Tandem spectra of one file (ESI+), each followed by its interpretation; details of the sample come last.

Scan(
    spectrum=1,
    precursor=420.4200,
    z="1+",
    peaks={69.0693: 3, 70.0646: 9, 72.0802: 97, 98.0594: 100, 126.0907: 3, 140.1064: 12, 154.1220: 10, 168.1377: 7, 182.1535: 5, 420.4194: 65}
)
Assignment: Tentatively the lipid FA 24:1 amide of pyrrolidine (C28H53NO, [M+H]+). Confidence 0.67. tR 1083 s.
Peaks:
70.0646: C4H8N+
72.0802: C4H10N+
98.0594: C5H8NO+
140.1064: C8H14NO+
154.1220: C9H16NO+
168.1377: C10H18NO+
182.1535: C11H20NO+
420.4194: C28H54NO+ (precursor)

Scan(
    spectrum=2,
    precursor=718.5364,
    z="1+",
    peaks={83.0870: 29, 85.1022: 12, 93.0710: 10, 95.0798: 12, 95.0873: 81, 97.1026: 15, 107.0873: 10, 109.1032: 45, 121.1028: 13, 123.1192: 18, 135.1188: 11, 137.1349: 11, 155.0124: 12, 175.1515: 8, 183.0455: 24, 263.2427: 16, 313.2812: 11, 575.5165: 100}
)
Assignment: Probably PE 34:1, C39H76NO8P, as [M+H]+. tR 1085 s.

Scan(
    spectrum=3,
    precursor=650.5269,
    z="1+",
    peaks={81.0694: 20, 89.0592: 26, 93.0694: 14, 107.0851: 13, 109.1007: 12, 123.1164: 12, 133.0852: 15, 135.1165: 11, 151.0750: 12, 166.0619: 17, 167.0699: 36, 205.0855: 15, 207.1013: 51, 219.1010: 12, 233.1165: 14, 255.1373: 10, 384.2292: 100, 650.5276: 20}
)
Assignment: Low-mass fragments fit 135.1165 C10H15+, 123.1164 C9H15+, 109.1007 C8H13+, 107.0851 C8H11+, 93.0694 C7H9+, 89.0592 C4H9O2+, 81.0694 C6H9+. No confident formula. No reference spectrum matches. tR 1107 s.

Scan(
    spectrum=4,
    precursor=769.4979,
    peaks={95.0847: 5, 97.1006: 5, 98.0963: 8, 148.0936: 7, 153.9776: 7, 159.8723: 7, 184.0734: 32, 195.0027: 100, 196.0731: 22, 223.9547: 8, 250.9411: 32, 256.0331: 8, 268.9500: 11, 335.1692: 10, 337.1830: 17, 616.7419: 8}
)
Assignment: Low-mass fragments fit 98.0963 C6H12N+, 97.1006 C7H13+. No confident formula. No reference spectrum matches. tR 1109 s.

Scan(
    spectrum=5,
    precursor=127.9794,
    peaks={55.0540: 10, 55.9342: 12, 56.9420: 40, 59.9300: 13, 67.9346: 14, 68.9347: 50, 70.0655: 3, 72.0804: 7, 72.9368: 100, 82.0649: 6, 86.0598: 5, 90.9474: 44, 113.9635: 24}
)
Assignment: Reads as inorganic or metal-containing ion. Confidence 0.80. tR 1113 s.

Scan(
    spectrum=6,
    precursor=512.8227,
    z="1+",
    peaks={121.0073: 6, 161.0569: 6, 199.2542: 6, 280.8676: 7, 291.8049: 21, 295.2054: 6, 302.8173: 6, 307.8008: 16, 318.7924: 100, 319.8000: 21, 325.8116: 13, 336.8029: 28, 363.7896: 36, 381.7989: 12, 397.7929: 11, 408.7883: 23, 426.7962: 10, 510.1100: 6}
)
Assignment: Reads as inorganic or metal-containing ion. Confidence 0.80. tR 1123 s.

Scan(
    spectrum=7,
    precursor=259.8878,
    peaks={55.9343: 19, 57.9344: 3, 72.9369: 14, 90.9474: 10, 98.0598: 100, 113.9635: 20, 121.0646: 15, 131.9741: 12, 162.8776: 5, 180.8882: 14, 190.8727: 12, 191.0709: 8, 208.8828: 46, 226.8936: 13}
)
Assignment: Reads as inorganic or metal-containing ion. Confidence 0.65. tR 1124 s.

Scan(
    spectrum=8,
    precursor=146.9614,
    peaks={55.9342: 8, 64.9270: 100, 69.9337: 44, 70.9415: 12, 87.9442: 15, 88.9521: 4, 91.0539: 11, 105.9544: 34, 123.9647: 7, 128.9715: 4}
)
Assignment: Reads as inorganic or metal-containing ion. Confidence 0.80. tR 1152 s.

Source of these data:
Organism or sample type: Piper
Acquired on: Orbitrap ID-X
Preparation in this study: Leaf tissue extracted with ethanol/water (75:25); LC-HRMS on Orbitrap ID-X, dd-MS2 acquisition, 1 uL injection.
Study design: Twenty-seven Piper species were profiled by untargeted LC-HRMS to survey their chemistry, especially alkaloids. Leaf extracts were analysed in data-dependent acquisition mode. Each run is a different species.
Extract: ethanol/water 75:25
Method: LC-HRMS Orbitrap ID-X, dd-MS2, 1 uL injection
Material: leaf
Title: Piper Plants LC-HRMS Screening
Tags: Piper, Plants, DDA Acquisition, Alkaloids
